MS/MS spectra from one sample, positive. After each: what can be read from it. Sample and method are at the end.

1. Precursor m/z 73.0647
53.0388 = 0.053
55.0544 = 1.000 [C4H7+]
58.0414 = 0.110
73.0647 = 0.663 [C4H9O+ precursor]
Interpretation: Ion C4H9O+, likely [M+H]+ of C4H8O; structure open. Confidence 0.95. Elutes at 185 s. Energy setting: 60.
Ranked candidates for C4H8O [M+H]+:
0.30 Butanone, CCC(C)=O
0.11 2-methylpropanal, CC(C)C=O
0.59 other

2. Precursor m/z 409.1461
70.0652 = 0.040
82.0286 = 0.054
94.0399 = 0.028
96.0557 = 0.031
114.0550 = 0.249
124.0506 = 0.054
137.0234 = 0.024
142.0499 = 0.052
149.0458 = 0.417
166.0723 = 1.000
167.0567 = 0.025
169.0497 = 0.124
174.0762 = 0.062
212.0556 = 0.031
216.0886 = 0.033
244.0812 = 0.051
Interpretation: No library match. Ranked ion formulas (unconfirmed): C16H21N6O7+ 0.59. Top candidate: [M+H]+ of C16H20N6O7. If C16H21N6O7+: assigned ions: 244.0812 C10H14NO6+, 174.0762 C7H12NO4+, 169.0497 C8H9O4+, 166.0723 C6H8N5O+, 149.0458 C6H5N4O+, 142.0499 C6H8NO3+, 124.0506 C5H6N3O+, 114.0550 C5H8NO2+, 82.0286 C4H4NO+, 70.0652 C4H8N+. Elutes at 182 s. Energy setting: 60.

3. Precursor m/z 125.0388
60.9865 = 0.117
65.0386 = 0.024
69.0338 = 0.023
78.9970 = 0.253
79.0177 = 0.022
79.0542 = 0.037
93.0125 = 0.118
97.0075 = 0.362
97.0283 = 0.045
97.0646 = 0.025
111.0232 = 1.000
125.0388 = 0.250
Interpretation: Reads as aluminium adduct ion (AlC2H10O4+). Confidence 0.86. Elutes at 174 s. Energy setting: 60.

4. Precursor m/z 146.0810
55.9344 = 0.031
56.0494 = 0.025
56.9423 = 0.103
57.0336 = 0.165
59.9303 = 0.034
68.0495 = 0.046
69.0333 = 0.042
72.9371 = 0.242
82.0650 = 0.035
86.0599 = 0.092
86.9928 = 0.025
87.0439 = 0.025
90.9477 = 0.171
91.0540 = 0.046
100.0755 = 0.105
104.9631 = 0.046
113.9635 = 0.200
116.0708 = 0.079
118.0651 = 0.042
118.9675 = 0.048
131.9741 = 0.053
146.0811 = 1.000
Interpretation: Tentative composition C6H12NO3+. Elutes at 169 s. Energy setting: 60.

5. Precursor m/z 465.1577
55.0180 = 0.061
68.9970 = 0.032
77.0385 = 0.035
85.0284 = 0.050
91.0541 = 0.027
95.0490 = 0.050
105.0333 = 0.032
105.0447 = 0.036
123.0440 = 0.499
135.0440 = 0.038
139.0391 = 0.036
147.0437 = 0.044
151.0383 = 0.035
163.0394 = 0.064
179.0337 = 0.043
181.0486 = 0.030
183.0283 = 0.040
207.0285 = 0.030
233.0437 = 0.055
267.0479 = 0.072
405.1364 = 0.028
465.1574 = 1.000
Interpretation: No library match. No formula scored well. Small ions: 139.0391 C7H7O3+, 123.0440 C7H7O2+, 105.0447 C6H5N2+, 95.0490 C6H7O+, 91.0541 C7H7+, 85.0284 C4H5O2+, 77.0385 C6H5+, 55.0180 C3H3O+. Elutes at 183 s. Energy setting: 60.

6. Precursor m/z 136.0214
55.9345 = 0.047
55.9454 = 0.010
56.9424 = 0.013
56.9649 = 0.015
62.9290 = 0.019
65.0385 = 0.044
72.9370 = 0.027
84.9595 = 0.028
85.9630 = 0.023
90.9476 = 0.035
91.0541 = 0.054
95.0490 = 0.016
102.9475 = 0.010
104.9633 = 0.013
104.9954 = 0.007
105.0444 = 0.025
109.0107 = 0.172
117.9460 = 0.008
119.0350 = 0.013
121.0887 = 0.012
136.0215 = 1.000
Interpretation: Ion formula C7H6NS+; adduct and structure open. Elutes at 169 s. Energy setting: 60.

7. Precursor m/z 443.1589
54.0340 = 0.131 [C3H4N+]
55.0417 = 0.135
69.0336 = 0.024
80.0492 = 0.027
81.0447 = 0.322 [C4H5N2+]
82.0525 = 0.314
85.0284 = 0.027
97.0282 = 0.025
108.0555 = 0.029
122.0712 = 0.881 [C6H8N3+]
123.0791 = 1.000 [C6H9N3+•]
124.0396 = 0.036
124.0834 = 0.024
160.0431 = 0.025
165.0771 = 0.021
281.1064 = 0.543 [C12H17N4O2S+]
282.1106 = 0.035
317.0848 = 0.043
Interpretation: Tentative composition C18H27N4O7S+. Confidence 0.67. Elutes at 168 s. Energy setting: 60.
Ranked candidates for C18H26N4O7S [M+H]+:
0.17 Cc1ncc(Cn2c(C)c(CCOC3OC(CO)C(O)C(O)C3O)sc2=O)c(N)n1 (in silico)
0.83 other

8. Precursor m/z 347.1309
69.0335 = 0.027 [C4H5O+]
91.0541 = 0.093 [C7H7+]
93.0698 = 0.028 [C7H9+]
105.0694 = 0.035 [C8H9+]
121.1015 = 0.025 [C9H13+]
123.0442 = 0.033 [C7H7O2+]
131.0855 = 0.118 [C10H11+]
134.1561 = 0.030
145.1009 = 0.029 [C11H13+]
185.0785 = 0.072 [C7H14NaO4+]
203.0522 = 0.055 [C6H12NaO6+]
285.1316 = 0.237 [C12H22NaO6+]
287.1100 = 0.040 [C11H20NaO7+]
311.2262 = 0.036
347.1312 = 1.000 [C13H24NaO9+ precursor]
Interpretation: Ion C13H24NaO9+, likely [M+Na]+ of C13H24O9; structure open. A better scan would help confirm this. Confidence 0.92. Elutes at 186 s. Energy setting: 60.

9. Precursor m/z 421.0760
68.9970 = 0.154 [C3HO2+]
91.0542 = 0.119 [C7H7+]
115.0539 = 0.169 [C9H7+]
123.0440 = 0.160 [C7H7O2+]
127.0388 = 0.336 [C6H7O3+]
139.0544 = 0.162 [C11H7+]
155.0490 = 0.195 [C11H7O+]
155.0610 = 0.118
161.0234 = 0.143 [C9H5O3+]
163.0390 = 0.248 [C9H7O3+]
171.0442 = 0.128 [C11H7O2+]
173.0586 = 0.146 [C11H9O2+]
183.0444 = 0.136 [C12H7O2+]
211.0394 = 0.144 [C13H7O3+]
229.0489 = 0.133 [C13H9O4+]
257.0444 = 0.235 [C14H9O5+]
273.0394 = 0.346 [C14H9O6+]
285.0392 = 0.176 [C15H9O6+]
313.0337 = 0.146 [C16H9O7+]
357.0603 = 1.000 [C18H13O8+]
358.0649 = 0.128
421.0813 = 0.172
Interpretation: Ion C19H17O11+, likely [M+H]+ of C19H16O11; structure open. Confidence 0.78. Elutes at 171 s. Energy setting: 60.

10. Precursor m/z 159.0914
55.9345 = 0.045
56.9423 = 0.101
63.9423 = 0.061
72.9372 = 0.044
80.9450 = 0.146
81.9529 = 0.041
91.0542 = 0.039
98.9555 = 0.068
99.9633 = 0.033
105.0696 = 0.071 [C8H9+]
113.9638 = 0.079
115.0542 = 0.467 [C9H7+]
116.0494 = 0.054 [C8H6N+]
116.9661 = 0.202
117.0572 = 0.652 [C8H7N+•]
130.0651 = 0.529 [C9H8N+]
130.9817 = 0.369
131.9533 = 0.038
132.0807 = 1.000 [C9H10N+]
142.0651 = 0.260 [C10H8N+]
144.9973 = 0.203
159.0916 = 0.870 [C10H11N2+ precursor]
Interpretation: Ion C10H11N2+, likely [M+H]+ of C10H10N2; structure open. Confidence 0.89. Elutes at 187 s. Energy setting: 60.
Ranked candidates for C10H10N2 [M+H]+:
0.39 1,2,3,4-tetrahydropyrrolo[2,3-b]indole, c1ccc2c3c([nH]c2c1)NCC3
0.10 3-(aziridin-2-yl)-1H-indole, c1ccc2c(C3CN3)c[nH]c2c1
0.06 2-(1H-indol-3-yl)ethanimine, N=CCc1c[nH]c2ccccc12
0.45 other

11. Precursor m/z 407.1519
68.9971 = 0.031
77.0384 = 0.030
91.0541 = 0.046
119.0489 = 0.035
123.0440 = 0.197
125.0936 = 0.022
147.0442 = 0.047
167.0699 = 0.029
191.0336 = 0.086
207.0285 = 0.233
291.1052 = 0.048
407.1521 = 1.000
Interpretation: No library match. Ranked ion formulas (unconfirmed): C15H28NaO11+ 0.62; C21H27O6S+ 0.37. Top candidate: [M+Na]+ of C15H28O11. If C15H28NaO11+: fragment formulas: 291.1052 C10H20NaO8+, 207.0285 C10H7O5+, 191.0336 C10H7O4+, 167.0699 C9H11O3+, 147.0442 C9H7O2+, 125.0936 C6H14NaO+, 123.0440 C7H7O2+, 119.0489 C8H7O+, 91.0541 C7H7+, 77.0384 C6H5+, 68.9971 C3HO2+. Elutes at 169 s. Energy setting: 60.

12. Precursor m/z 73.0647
53.0387 = 0.051
55.0544 = 1.000 [C4H7+]
58.0414 = 0.116
73.0647 = 0.623 [C4H9O+ precursor]
Interpretation: Ion C4H9O+, likely [M+H]+ of C4H8O; structure open. Confidence 0.95. Elutes at 168 s. Energy setting: 60.
Ranked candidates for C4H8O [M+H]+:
0.30 Butanone, CCC(C)=O
0.11 2-methylpropanal, CC(C)C=O
0.59 other

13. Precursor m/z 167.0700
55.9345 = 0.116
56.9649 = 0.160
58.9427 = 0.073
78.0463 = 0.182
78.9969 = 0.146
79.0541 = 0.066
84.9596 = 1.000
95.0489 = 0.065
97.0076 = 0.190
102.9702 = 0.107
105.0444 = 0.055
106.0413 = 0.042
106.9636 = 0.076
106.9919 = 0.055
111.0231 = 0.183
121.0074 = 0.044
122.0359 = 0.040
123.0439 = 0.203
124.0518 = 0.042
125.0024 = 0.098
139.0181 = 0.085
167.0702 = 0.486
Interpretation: Tentative composition C9H11O3+. Much of the strong signal is not assigned to this ion. Elutes at 187 s. Energy setting: 60.

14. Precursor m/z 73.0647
53.0387 = 0.044
55.0543 = 1.000 [C4H7+]
58.0414 = 0.114
73.0647 = 0.629 [C4H9O+ precursor]
Interpretation: Ion C4H9O+, likely [M+H]+ of C4H8O; structure open. Confidence 0.95. Elutes at 177 s. Energy setting: 60.
Ranked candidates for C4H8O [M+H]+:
0.30 Butanone, CCC(C)=O
0.11 2-methylpropanal, CC(C)C=O
0.59 other

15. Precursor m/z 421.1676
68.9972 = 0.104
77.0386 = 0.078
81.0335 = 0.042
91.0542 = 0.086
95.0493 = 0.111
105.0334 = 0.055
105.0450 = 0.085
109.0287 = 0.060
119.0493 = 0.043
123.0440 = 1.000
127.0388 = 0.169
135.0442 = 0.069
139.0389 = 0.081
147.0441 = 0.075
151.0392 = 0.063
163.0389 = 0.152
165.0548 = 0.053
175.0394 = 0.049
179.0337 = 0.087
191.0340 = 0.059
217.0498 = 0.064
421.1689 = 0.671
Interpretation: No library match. Ranked ion formulas (unconfirmed): C16H30NaO11+ 0.55; C22H29O6S+ 0.24. Top candidate: [M+Na]+ of C16H30O11. If C16H30NaO11+: main product ions: 217.0498 C12H9O4+, 191.0340 C10H7O4+, 179.0337 C9H7O4+, 175.0394 C10H7O3+, 165.0548 C9H9O3+, 163.0389 C9H7O3+, 151.0392 C8H7O3+, 147.0441 C9H7O2+, 139.0389 C7H7O3+, 135.0442 C8H7O2+, 127.0388 C6H7O3+, 123.0440 C7H7O2+, 119.0493 C8H7O+, 109.0287 C6H5O2+, 105.0334 C7H5O+, 95.0493 C6H7O+, 91.0542 C7H7+, 81.0335 C5H5O+, 77.0386 C6H5+, 68.9972 C3HO2+. The spectrum may be mixed. Elutes at 186 s. Energy setting: 60.

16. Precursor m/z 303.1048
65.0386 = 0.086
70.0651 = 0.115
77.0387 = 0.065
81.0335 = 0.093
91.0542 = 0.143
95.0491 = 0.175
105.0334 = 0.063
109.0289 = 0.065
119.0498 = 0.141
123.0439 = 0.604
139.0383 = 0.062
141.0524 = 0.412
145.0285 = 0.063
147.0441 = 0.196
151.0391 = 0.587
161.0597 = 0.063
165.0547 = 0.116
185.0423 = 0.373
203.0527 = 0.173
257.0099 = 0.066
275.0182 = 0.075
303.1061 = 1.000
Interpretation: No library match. No formula scored well. Neutral losses: C6H10O5 to 141.0524. Small ions: 123.0439 C7H7O2+, 95.0491 C6H7O+, 91.0542 C7H7+, 81.0335 C5H5O+, 77.0387 C6H5+, 70.0651 C4H8N+, 65.0386 C5H5+. Commonly read as 91.0542 (benzyl or tropylium), 70.0651 (proline immonium), though other structures fit. Elutes at 176 s. Energy setting: 60.

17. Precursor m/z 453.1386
65.0384 = 0.076 [C5H5+]
68.9969 = 0.078 [C3HO2+]
85.0282 = 0.073 [C4H5O2+]
91.0543 = 0.089 [C7H7+]
93.0336 = 0.057 [C6H5O+]
95.0491 = 0.100 [C6H7O+]
97.0285 = 0.049 [C5H5O2+]
105.0448 = 0.052
111.0439 = 0.080 [C6H7O2+]
119.0491 = 0.132 [C8H7O+]
123.0440 = 1.000 [C7H7O2+]
135.0442 = 0.060 [C8H7O2+]
139.0389 = 0.942 [C7H7O3+]
147.0439 = 0.291 [C9H7O2+]
151.0388 = 0.081 [C8H7O3+]
161.0597 = 0.047 [C10H9O2+]
163.0388 = 0.242 [C9H7O3+]
165.0545 = 0.149 [C9H9O3+]
205.0498 = 0.064 [C11H9O4+]
207.0654 = 0.051 [C11H11O4+]
291.0869 = 0.045 [C15H15O6+]
407.0041 = 0.045
Interpretation: Tentatively Catechin 7-O-glucopyranoside, OCC1OC(Oc2cc(O)c3c(c2)OC(c2ccc(O)c(O)c2)C(O)C3)C(O)C(O)C1O or a related isomer (C21H24O11, [M+H]+). Confidence 0.52. Elutes at 167 s. Energy setting: 60.
Ranked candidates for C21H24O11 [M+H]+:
0.09 Catechin 7-O-glucopyranoside, OCC1OC(Oc2cc(O)c3c(c2)OC(c2ccc(O)c(O)c2)C(O)C3)C(O)C(O)C1O
0.05 Catechin-5-O-glucoside, OCC1OC(Oc2cc(O)cc3c2CC(O)C(c2ccc(O)c(O)c2)O3)C(O)C(O)C1O
0.86 other

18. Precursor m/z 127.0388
53.0387 = 0.120 [C4H5+]
55.0180 = 0.051 [C3H3O+]
55.9345 = 0.034
57.0336 = 0.022
65.0384 = 0.046 [C5H5+]
67.0541 = 0.277
69.0334 = 0.194 [C4H5O+]
71.0489 = 0.034
79.0542 = 0.157
81.0334 = 0.561 [C5H5O+]
81.0698 = 0.235
85.0647 = 0.915
97.0284 = 0.025
99.0440 = 0.034
109.0284 = 0.672 [C6H5O2+]
109.0649 = 0.040
113.0186 = 0.021
127.0389 = 1.000 [C6H7O3+ precursor]
Interpretation: Ion formula C6H7O3+; adduct and structure open. Confidence 1.00. Elutes at 173 s. Energy setting: 60.

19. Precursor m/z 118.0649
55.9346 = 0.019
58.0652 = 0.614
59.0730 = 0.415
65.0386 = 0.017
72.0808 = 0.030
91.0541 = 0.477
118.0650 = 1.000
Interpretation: Ion formula C8H8N+; adduct and structure open. Elutes at 188 s. Energy setting: 60.

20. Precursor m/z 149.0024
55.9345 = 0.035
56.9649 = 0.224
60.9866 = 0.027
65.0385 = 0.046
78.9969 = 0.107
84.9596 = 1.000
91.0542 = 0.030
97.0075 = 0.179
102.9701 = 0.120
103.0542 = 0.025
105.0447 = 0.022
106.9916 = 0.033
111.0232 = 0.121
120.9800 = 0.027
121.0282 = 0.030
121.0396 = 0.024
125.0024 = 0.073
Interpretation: Reads as calcium adduct ion (CaC5H5N2O+). Confidence 0.70. The spectrum may be mixed. Elutes at 177 s. Energy setting: 60.

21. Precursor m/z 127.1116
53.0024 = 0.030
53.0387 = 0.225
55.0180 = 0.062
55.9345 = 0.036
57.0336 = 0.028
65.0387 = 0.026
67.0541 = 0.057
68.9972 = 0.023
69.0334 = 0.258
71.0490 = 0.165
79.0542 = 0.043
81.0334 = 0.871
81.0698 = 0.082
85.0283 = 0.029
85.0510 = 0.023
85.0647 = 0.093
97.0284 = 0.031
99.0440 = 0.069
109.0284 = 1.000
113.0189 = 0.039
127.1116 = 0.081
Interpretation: Ion C8H15O+, likely [M+H]+ of C8H14O; structure open. Much of the strong signal is not assigned to this ion. The spectrum may be mixed. Elutes at 185 s. Energy setting: 60.

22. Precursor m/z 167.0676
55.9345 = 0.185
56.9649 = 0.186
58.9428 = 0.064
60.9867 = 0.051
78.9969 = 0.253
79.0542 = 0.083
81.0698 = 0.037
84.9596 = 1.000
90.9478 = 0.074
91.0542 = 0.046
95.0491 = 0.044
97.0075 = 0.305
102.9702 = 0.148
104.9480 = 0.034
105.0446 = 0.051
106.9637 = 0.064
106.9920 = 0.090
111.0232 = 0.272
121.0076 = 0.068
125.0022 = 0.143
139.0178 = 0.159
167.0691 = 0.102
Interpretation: Ion formula C7H12NaO3+; adduct and structure open. This ion alone may not settle the call. Much of the strong signal is not assigned to this ion. Elutes at 172 s. Energy setting: 60.

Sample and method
Organism: Quercus ilex
Mass spectrometer: Thermo Q Exactive Orbitrap
Method: positive mode
Treatment: control (watered, not inoculated)
Material: leaf
Time: day 12
Run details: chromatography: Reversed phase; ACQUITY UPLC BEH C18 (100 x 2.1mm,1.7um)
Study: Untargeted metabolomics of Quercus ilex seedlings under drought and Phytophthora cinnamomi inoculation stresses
